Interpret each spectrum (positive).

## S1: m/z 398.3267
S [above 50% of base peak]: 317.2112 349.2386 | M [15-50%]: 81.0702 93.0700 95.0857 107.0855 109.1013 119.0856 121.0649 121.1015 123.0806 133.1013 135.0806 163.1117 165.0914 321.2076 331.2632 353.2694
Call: Ion C23H44NO4+, likely [M+NH4]+ of C23H40O4; structure open. Retention 10.6 min.
Fragment ions: 353.2694 C21H37O4+ loss of C2H7N; 331.2632 C22H35O2+ loss of CH9NO2; 165.0914 C10H13O2+; 163.1117 C11H15O+; 135.0806 C9H11O+; 133.1013 C10H13+; 123.0806 C8H11O+; 121.1015 C9H13+; 121.0649 C8H9O+; 119.0856 C9H11+; 109.1013 C8H13+; 107.0855 C8H11+; 95.0857 C7H11+; 93.0700 C7H9+; 81.0702 C6H9+

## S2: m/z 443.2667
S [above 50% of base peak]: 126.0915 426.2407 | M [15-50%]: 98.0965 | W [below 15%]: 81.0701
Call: Tentative composition C23H40NO5S+. The selected precursor is its M+1 isotope peak. Retention 10.6 min.

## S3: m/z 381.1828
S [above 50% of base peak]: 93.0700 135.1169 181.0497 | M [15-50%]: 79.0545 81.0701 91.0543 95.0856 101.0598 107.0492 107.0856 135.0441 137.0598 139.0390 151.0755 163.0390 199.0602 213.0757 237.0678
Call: Low-mass fragments fit 151.0755 C9H11O2+, 139.0390 C7H7O3+, 137.0598 C8H9O2+, 135.1169 C10H15+, 107.0856 C8H11+, 107.0492 C7H7O+, 101.0598 C5H9O2+, 95.0856 C7H11+, 93.0700 C7H9+, 91.0543 C7H7+, 81.0701 C6H9+, 79.0545 C6H7+. Ranked ion formulas (unconfirmed): C20H30O5P+ (100% of fragment height). Retention 10.6 min.

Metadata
Source given for the study: Ocean Environmental Samples
Acquired on: Q Exactive
This injection: method: Q Exactive
Study: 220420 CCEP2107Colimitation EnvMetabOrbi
Keywords: Ocean
